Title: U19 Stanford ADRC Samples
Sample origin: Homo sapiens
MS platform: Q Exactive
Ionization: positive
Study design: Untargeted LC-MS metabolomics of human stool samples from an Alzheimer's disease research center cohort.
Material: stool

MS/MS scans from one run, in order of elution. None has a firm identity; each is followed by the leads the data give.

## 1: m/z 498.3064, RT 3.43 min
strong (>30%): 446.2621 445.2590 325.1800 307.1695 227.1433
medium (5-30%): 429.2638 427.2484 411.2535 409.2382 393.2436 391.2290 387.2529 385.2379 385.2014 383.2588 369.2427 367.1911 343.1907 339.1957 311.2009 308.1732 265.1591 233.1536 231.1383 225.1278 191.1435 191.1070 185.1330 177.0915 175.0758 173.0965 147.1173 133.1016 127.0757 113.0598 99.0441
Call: Likely formula C26H40O8 ([M+NH4]+, ion C26H44NO8+).
Peak assignments: 99.0441 C5H7O2+ | 113.0598 C6H9O2+ | 127.0757 C7H11O2+ | 133.1016 C10H13+ | 147.1173 C11H15+ | 173.0965 C12H13O+ | 175.0758 C11H11O2+ | 177.0915 C11H13O2+ | 185.1330 C14H17+ | 191.1070 C12H15O2+ | 191.1435 C13H19O+ | 225.1278 C16H17O+ | 227.1433 C16H19O+ | 231.1383 C15H19O2+ | 233.1536 C15H21O2+ | 265.1591 C19H21O+ | 367.1911 C23H27O4+ | 369.2427 C24H33O3+ | 383.2588 C25H35O3+ | 385.2014 C23H29O5+ | 385.2379 C24H33O4+ | 387.2529 C24H35O4+ | 409.2382 C26H33O4+ (H11NO4 lost) | 427.2484 C26H35O5+ (H9NO3 lost) | 445.2590 C26H37O6+ (2 H2O + NH3 lost)

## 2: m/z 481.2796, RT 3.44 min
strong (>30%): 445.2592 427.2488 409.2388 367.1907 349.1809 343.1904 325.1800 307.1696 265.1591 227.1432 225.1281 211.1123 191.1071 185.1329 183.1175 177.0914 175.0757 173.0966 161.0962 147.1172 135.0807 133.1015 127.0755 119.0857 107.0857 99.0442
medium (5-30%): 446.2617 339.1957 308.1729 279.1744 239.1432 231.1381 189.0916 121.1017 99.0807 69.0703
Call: Likely formula C26H40O8 ([M+H]+, ion C26H41O8+). A better scan would help confirm this.
Peak assignments: 69.0703 C5H9+ | 99.0442 C5H7O2+ | 99.0807 C6H11O+ | 107.0857 C8H11+ | 119.0857 C9H11+ | 121.1017 C9H13+ | 127.0755 C7H11O2+ | 133.1015 C10H13+ | 135.0807 C9H11O+ | 147.1172 C11H15+ | 161.0962 C11H13O+ | 173.0966 C12H13O+ | 175.0757 C11H11O2+ | 177.0914 C11H13O2+ | 183.1175 C14H15+ | 185.1329 C14H17+ | 189.0916 C12H13O2+ | 191.1071 C12H15O2+ | 211.1123 C15H15O+ | 225.1281 C16H17O+ | 227.1432 C16H19O+ | 231.1381 C15H19O2+ | 239.1432 C17H19O+ | 349.1809 C23H25O3+ | 367.1907 C23H27O4+ | 409.2388 C26H33O4+ (H8O4 lost) | 427.2488 C26H35O5+ (3 H2O lost) | 445.2592 C26H37O6+ (2 H2O lost)

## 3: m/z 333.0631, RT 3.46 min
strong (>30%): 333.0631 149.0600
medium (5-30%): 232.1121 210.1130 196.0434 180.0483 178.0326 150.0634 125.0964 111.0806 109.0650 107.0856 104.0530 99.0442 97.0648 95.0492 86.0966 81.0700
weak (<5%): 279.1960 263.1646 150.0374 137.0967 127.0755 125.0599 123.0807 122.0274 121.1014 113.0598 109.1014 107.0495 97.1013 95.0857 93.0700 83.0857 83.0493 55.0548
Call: Tentatively Sulfadimethoxine, COc1cc(NS(=O)(=O)c2ccc(N)cc2)nc(OC)n1 (C12H14N4O4S, [M+Na]+). Class: Benzene and substituted derivatives. Another ion of the same compound would help confirm this.
Peak assignments: 55.0548 C4H7+ | 81.0700 C6H9+ | 83.0493 C5H7O+ | 83.0857 C6H11+ | 93.0700 C7H9+ | 95.0492 C6H7O+ | 95.0857 C7H11+ | 97.0648 C6H9O+ | 99.0442 C5H7O2+ | 104.0530 C4H10NS+ | 107.0495 C7H7O+ | 107.0856 C8H11+ | 109.0650 C7H9O+ | 109.1014 C8H13+ | 111.0806 C7H11O+ | 113.0598 C6H9O2+ | 121.1014 C9H13+ | 122.0274 C3H8NO2S+ | 123.0807 C8H11O+ | 125.0599 C7H9O2+ | 125.0964 C8H13O+ | 127.0755 C7H11O2+ | 137.0967 C9H13O+ | 149.0600 C9H9O2+ | 150.0374 C8H8NS+ | 178.0326 C9H8NOS+ | 180.0483 C9H10NOS+ | 196.0434 C9H10NO2S+ | 333.0631 C12H14N4NaO4S+ precursor

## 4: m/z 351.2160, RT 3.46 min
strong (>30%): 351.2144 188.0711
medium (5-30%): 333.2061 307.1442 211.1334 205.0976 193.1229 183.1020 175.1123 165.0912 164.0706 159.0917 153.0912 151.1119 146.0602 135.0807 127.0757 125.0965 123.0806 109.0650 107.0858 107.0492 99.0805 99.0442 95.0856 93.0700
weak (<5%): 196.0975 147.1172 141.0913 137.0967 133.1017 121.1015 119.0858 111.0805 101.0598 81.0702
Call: Neutral losses: H2O to 333.2061. Low-mass fragments fit 159.0917 C10H11N2+, 151.1119 C10H15O+, 147.1172 C11H15+, 141.0913 C8H13O2+, 137.0967 C9H13O+, 135.0807 C9H11O+, 133.1017 C10H13+, 127.0757 C7H11O2+, 125.0965 C8H13O+, 123.0806 C8H11O+, 121.1015 C9H13+, 119.0858 C9H11+, 111.0805 C7H11O+, 109.0650 C7H9O+, 107.0858 C8H11+, 107.0492 C7H7O+, 101.0598 C5H9O2+, 99.0805 C6H11O+, 99.0442 C5H7O2+, 95.0856 C7H11+, 93.0700 C7H9+, 81.0702 C6H9+.

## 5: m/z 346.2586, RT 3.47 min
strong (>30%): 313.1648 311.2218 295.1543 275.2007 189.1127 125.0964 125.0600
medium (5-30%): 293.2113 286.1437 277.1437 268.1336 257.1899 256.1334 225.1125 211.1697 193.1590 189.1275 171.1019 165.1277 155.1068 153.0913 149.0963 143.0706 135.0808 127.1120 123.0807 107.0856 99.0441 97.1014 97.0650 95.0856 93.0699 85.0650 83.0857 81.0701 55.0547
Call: Likely formula C18H32O5 ([M+NH4]+, ion C18H36NO5+).
Peak assignments: 55.0547 C4H7+ | 81.0701 C6H9+ | 83.0857 C6H11+ | 85.0650 C5H9O+ | 93.0699 C7H9+ | 95.0856 C7H11+ | 97.0650 C6H9O+ | 97.1014 C7H13+ | 99.0441 C5H7O2+ | 107.0856 C8H11+ | 123.0807 C8H11O+ | 125.0600 C7H9O2+ | 125.0964 C8H13O+ | 127.1120 C8H15O+ | 135.0808 C9H11O+ | 143.0706 C7H11O3+ | 149.0963 C10H13O+ | 153.0913 C9H13O2+ | 155.1068 C9H15O2+ | 165.1277 C11H17O+ | 171.1019 C9H15O3+ | 189.1127 C9H17O4+ | 189.1275 C13H17O+ | 211.1697 C13H23O2+ | 257.1899 C18H25O+ (H11NO4 lost) | 275.2007 C18H27O2+ (H9NO3 lost) | 293.2113 C18H29O3+ (2 H2O + NH3 lost) | 311.2218 C18H31O4+ (H2O + NH3 lost)

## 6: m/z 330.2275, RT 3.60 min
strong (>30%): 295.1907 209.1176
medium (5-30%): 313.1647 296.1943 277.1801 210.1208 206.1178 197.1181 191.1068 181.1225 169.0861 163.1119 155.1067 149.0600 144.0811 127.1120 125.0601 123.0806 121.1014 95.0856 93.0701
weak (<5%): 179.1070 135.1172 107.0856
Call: Likely formula C17H28O5 ([M+NH4]+, ion C17H32NO5+). Some main peaks are unassigned, so the spectrum may be mixed.

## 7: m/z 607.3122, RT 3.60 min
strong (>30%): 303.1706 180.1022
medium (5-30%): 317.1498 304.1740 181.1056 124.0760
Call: Tentative composition C33H43N4O7+. Class: Tetrapyrroles and derivatives.
Peak assignments: 124.0760 C7H10NO+ | 180.1022 C10H14NO2+ | 303.1706 C17H23N2O3+ | 317.1498 C17H21N2O4+

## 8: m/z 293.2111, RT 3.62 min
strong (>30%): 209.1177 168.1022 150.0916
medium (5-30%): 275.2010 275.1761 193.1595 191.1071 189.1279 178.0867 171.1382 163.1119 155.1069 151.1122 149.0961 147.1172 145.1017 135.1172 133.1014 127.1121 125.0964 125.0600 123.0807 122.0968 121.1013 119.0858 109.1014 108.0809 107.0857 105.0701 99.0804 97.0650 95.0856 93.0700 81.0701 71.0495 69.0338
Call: Likely formula C18H28O3 ([M+H]+, ion C18H29O3+).
Peak assignments: 69.0338 C4H5O+ | 71.0495 C4H7O+ | 81.0701 C6H9+ | 93.0700 C7H9+ | 95.0856 C7H11+ | 97.0650 C6H9O+ | 99.0804 C6H11O+ | 105.0701 C8H9+ | 107.0857 C8H11+ | 109.1014 C8H13+ | 119.0858 C9H11+ | 121.1013 C9H13+ | 123.0807 C8H11O+ | 125.0600 C7H9O2+ | 125.0964 C8H13O+ | 127.1121 C8H15O+ | 133.1014 C10H13+ | 135.1172 C10H15+ | 145.1017 C11H13+ | 147.1172 C11H15+ | 149.0961 C10H13O+ | 151.1122 C10H15O+ | 155.1069 C9H15O2+ | 163.1119 C11H15O+ | 171.1382 C10H19O2+ | 189.1279 C13H17O+ | 191.1071 C12H15O2+ | 193.1595 C13H21O+ | 209.1177 C12H17O3+ (C6H12 lost) | 275.2010 C18H27O2+ (H2O lost)

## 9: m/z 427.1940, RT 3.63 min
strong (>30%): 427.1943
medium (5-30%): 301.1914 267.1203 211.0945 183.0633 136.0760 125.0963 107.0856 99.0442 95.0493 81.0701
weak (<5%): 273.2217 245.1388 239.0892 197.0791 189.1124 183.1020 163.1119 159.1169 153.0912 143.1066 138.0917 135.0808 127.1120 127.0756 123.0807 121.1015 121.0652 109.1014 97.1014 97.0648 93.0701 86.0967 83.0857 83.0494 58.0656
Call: Low-mass fragments fit 163.1119 C11H15O+, 159.1169 C12H15+, 143.1066 C8H15O2+, 138.0917 C8H12NO+, 136.0760 C8H10NO+, 135.0808 C9H11O+, 127.1120 C8H15O+, 127.0756 C7H11O2+, 125.0963 C8H13O+, 123.0807 C8H11O+, 121.1015 C9H13+, 121.0652 C8H9O+, 109.1014 C8H13+, 107.0856 C8H11+, 99.0442 C5H7O2+, 97.1014 C7H13+, 97.0648 C6H9O+, 95.0493 C6H7O+, 93.0701 C7H9+, 86.0967 C5H12N+, 83.0857 C6H11+, 83.0494 C5H7O+, 81.0701 C6H9+, 58.0656 C3H8N+.

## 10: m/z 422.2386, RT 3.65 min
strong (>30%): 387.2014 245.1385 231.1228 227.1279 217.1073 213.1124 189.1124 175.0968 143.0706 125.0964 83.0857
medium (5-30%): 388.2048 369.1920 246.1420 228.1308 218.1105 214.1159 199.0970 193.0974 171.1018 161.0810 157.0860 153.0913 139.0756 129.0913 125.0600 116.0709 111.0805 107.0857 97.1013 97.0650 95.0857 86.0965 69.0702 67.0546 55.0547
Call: Tentative composition C19H36NO9+.
Peak assignments: 55.0547 C4H7+ | 67.0546 C5H7+ | 69.0702 C5H9+ | 83.0857 C6H11+ | 95.0857 C7H11+ | 97.0650 C6H9O+ | 97.1013 C7H13+ | 107.0857 C8H11+ | 111.0805 C7H11O+ | 125.0600 C7H9O2+ | 125.0964 C8H13O+ | 129.0913 C7H13O2+ | 139.0756 C8H11O2+ | 143.0706 C7H11O3+ | 153.0913 C9H13O2+ | 157.0860 C8H13O3+ | 161.0810 C7H13O4+ | 171.1018 C9H15O3+ | 175.0968 C8H15O4+ | 189.1124 C9H17O4+ | 199.0970 C10H15O4+ | 213.1124 C11H17O4+ | 217.1073 C10H17O5+ | 227.1279 C12H19O4+ | 231.1228 C11H19O5+ | 245.1385 C12H21O5+ | 369.1920 C19H29O7+ (2 H2O + NH3 lost) | 387.2014 C19H31O8+ (H2O + NH3 lost)

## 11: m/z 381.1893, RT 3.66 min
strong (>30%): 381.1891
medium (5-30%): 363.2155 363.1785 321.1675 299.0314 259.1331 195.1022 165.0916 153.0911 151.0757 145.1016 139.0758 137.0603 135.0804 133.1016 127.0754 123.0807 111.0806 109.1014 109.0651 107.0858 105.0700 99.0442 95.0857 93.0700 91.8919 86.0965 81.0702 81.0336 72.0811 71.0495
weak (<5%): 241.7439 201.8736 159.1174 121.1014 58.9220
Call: Neutral losses: H2O to 363.1785, C2H4O2 to 321.1675. Low-mass fragments fit 165.0916 C10H13O2+, 159.1174 C12H15+, 145.1016 C11H13+, 139.0758 C8H11O2+, 137.0603 C8H9O2+, 135.0804 C9H11O+, 133.1016 C10H13+, 127.0754 C7H11O2+, 123.0807 C8H11O+, 121.1014 C9H13+, 111.0806 C7H11O+, 109.1014 C8H13+, 109.0651 C7H9O+, 107.0858 C8H11+, 105.0700 C8H9+, 99.0442 C5H7O2+, 95.0857 C7H11+, 93.0700 C7H9+, 86.0965 C5H12N+, 81.0702 C6H9+, 81.0336 C5H5O+, 72.0811 C4H10N+, 71.0495 C4H7O+.

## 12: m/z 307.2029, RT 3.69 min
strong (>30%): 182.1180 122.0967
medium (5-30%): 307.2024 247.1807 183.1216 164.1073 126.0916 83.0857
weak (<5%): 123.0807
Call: Tentative composition C17H27N2O3+.
Peak assignments: 83.0857 C6H11+ | 122.0967 C8H12N+ | 123.0807 C8H11O+ | 126.0916 C7H12NO+ | 164.1073 C10H14NO+ | 182.1180 C10H16NO2+ | 247.1807 C15H23N2O+ (C2H4O2 lost) | 307.2024 C17H27N2O3+ precursor

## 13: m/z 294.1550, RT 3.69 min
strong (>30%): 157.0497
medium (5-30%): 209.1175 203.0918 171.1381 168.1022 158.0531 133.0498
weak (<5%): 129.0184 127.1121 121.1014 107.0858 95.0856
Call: [M+NH4]+ of C12H20O7; a weak lead is Triethyl citrate, CCOC(=O)CC(O)(CC(=O)OCC)C(=O)OCC or something close to it.
Peak assignments: 95.0856 C7H11+ | 107.0858 C8H11+ | 121.1014 C9H13+ | 127.1121 C8H15O+ | 129.0184 C5H5O4+ | 133.0498 C5H9O4+ | 157.0497 C7H9O4+ | 168.1022 C9H14NO2+ | 171.1381 C10H19O2+ | 203.0918 C9H15O5+ (C3H9NO2 lost)
Candidates for C12H20O7 [M+NH4]+, with the chance of each: Triethyl citrate, CCOC(=O)CC(O)(CC(=O)OCC)C(=O)OCC 26% | something else 74%

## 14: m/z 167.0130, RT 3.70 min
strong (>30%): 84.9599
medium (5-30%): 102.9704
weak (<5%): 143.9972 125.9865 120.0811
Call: Reads as inorganic or metal-containing ion.

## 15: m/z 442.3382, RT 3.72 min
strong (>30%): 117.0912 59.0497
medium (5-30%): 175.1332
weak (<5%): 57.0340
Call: [M+NH4]+ of C21H44O8, probably PPG (7), CC(O)COC(C)COC(C)COC(C)COC(C)COC(C)COC(C)CO. Class: Organooxygen compounds.
Peak assignments: 57.0340 C3H5O+ | 59.0497 C3H7O+ | 117.0912 C6H13O2+ | 175.1332 C9H19O3+
Candidates for C21H44O8 [M+NH4]+, with the chance of each: PPG (7), CC(O)COC(C)COC(C)COC(C)COC(C)COC(C)COC(C)CO 85% | CC(O)COCC(C)OCC(C)OCC(C)OCC(C)OCC(C)OCC(C)O 3% | something else 12%
